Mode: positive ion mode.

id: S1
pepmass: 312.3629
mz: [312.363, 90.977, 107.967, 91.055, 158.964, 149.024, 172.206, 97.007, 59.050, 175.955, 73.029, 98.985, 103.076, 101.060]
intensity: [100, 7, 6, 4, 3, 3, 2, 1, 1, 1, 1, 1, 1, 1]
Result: Tentative composition C21H46N+. This spectrum alone may not be enough to confirm it. RT 1072 s. CE 27.5.

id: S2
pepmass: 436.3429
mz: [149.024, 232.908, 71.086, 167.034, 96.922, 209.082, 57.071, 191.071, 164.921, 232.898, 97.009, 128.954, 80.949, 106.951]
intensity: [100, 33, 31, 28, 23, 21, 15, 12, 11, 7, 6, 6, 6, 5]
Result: Tentatively Diisononyl phthalate, CC(C)CCCCCCOC(=O)c1ccccc1C(=O)OCCCCCCC(C)C or a related isomer (C26H42O4, [M+NH4]+). Class: Benzene and substituted derivatives. Estimated probability 0.66. RT 1074 s. CE 27.5.
Ranked candidates for C26H42O4 [M+NH4]+: Diisononyl phthalate, CC(C)CCCCCCOC(=O)c1ccccc1C(=O)OCCCCCCC(C)C 0.26; 3-O-pentadecyl 1-O-propyl benzene-1,3-dicarboxylate, CCCCCCCCCCCCCCCOC(=O)c1cccc(C(=O)OCCC)c1 0.03; Dinonyl phthalate, CCCCCCCCCOC(=O)c1ccccc1C(=O)OCCCCCCCCC 0.03; Octyl decyl phthalate, CCCCCCCCCCOC(=O)c1ccccc1C(=O)OCCCCCCCC 0.03; other 0.65
Peak formulas, by exact mass: 57.071: C4H9+; 71.086: C5H11+; 149.024: C8H5O3+; 167.034: C8H7O4+; 191.071: C11H11O3+; 209.082: C11H13O4+

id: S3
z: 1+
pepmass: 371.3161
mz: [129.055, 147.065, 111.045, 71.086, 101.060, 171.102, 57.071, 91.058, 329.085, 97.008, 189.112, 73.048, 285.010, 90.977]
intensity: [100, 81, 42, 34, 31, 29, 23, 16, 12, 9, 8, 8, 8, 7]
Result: [M+H]+ of C22H42O4; best candidate, uncertain: Di(2-ethylhexyl) adipate, CCCCC(CC)COC(=O)CCCCC(=O)OCC(CC)CCCC. Class: Fatty Acyls. Estimated probability 0.67. RT 1075 s. CE 27.5.
Ranked candidates for C22H42O4 [M+H]+: Di(2-ethylhexyl) adipate, CCCCC(CC)COC(=O)CCCCC(=O)OCC(CC)CCCC 0.67; Dioctyl adipate, CCCCCCCCOC(=O)CCCCC(=O)OCCCCCCCC 0.08; other 0.25
Peak formulas, by exact mass: 57.071: C4H9+; 71.086: C5H11+; 101.060: C5H9O2+; 111.045: C6H7O2+; 129.055: C6H9O3+; 147.065: C6H11O4+; 171.102: C9H15O3+; 189.112: C9H17O4+

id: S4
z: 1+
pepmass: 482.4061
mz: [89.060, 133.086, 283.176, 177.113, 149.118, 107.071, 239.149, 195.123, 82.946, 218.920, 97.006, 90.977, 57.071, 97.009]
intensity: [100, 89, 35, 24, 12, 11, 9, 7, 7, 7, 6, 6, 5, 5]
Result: C25H56NO7+; most likely C25H52O7 as [M+NH4]+. No structure assigned. Class: Organooxygen compounds. Estimated probability 0.89. RT 1075 s. CE 27.5.
Ranked candidates for C25H52O7 [M+NH4]+: CCCCCCCCCCCCCOCCOCCOCCOCCOCCOCCO 0.27; CCCCCCCCCCCC(C)OCCOCCOCCOCCOCCOCCO (in silico) 0.08; other 0.65
Peak formulas, by exact mass: 57.071: C4H9+; 107.071: C4H11O3+; 149.118: C7H17O3+; 195.123: C8H19O5+; 239.149: C10H23O6+; 283.176: C12H27O7+

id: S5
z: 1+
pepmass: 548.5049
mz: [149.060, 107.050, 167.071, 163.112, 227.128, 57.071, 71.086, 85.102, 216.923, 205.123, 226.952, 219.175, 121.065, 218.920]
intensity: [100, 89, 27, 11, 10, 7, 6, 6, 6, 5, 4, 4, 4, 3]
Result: [M+NH4]+ of C35H62O3; probably Irganox 1076, CCCCCCCCCCCCCCCCCCOC(=O)CCc1cc(C(C)(C)C)c(O)c(C(C)(C)C)c1 or a near isomer. Class: Fatty Acyls. Estimated probability 0.83. RT 1077 s. CE 27.5.
Ranked candidates for C35H62O3 [M+NH4]+: Irganox 1076, CCCCCCCCCCCCCCCCCCOC(=O)CCc1cc(C(C)(C)C)c(O)c(C(C)(C)C)c1 0.83; other 0.17
Peak formulas, by exact mass: 57.071: C4H9+; 71.086: C5H11+; 85.102: C6H13+; 107.050: C7H7O+; 149.060: C9H9O2+; 163.112: C11H15O+; 167.071: C9H11O3+; 205.123: C13H17O2+

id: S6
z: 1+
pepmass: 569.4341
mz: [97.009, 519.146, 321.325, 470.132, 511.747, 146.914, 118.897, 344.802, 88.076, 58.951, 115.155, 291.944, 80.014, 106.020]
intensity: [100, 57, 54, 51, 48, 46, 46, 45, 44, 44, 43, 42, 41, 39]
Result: The ion is C35H62KO3+. This ion alone may not settle the call. Much of the strong signal is not assigned to this ion. RT 1077 s. CE 27.5.

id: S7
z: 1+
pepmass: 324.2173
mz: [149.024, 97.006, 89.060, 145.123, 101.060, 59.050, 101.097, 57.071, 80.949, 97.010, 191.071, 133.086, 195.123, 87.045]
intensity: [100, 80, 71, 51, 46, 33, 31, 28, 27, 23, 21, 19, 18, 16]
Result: Tentatively Dipentyl phthalate, CCCCCOC(=O)c1ccccc1C(=O)OCCCCC or a related isomer (C18H26O4, [M+NH4]+). Estimated probability 0.58. RT 1077 s. CE 27.5.
Peak formulas, by exact mass: 57.071: C4H9+; 59.050: C3H7O+; 87.045: C4H7O2+; 101.060: C5H9O2+; 101.097: C6H13O+; 145.123: C8H17O2+; 149.024: C8H5O3+

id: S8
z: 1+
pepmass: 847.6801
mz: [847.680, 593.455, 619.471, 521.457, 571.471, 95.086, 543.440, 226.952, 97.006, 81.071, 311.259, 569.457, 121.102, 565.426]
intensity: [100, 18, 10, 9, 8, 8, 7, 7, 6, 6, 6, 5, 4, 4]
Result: The ion is C53H92NaO6+. Class: Glycerolipids. This scan alone may not settle the call. Estimated probability 0.91. RT 1078 s. CE 27.5.
Peak formulas, by exact mass: 81.071: C6H9+; 95.086: C7H11+; 121.102: C9H13+; 311.259: C19H35O3+; 543.440: C33H60NaO4+; 571.471: C35H64NaO4+; 619.471: C39H64NaO4+; 847.680: C53H92NaO6+ precursor

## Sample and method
Species: Homo sapiens
Acquired on: Thermo Q Exactive Orbitrap
Preparation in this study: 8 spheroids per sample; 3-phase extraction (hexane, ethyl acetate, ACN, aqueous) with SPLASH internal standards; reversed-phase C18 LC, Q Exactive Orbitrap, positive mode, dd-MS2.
Sample: strain: TERT-hWA; time: day 6; treatment: adipogenic differentiation cocktail; material: Adipocyte spheroids; method: hexane phase; reversed phase C18; positive mode; extract: hexane phase
Title: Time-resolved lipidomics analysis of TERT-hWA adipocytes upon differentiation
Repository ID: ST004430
